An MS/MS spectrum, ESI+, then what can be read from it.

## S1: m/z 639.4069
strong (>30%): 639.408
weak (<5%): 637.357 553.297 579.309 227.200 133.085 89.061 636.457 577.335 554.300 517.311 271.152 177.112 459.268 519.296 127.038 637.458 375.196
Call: Composition C33H60NaO10+; not identified further. This ion alone may not settle the call. Retention time: 386 s.

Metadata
Source: Homo sapiens
Instrument: maXis
Study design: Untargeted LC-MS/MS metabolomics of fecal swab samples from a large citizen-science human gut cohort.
Clinical group: healthy
Extract: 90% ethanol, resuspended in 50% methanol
Material: feces
Title: AmericanGut3K dataset
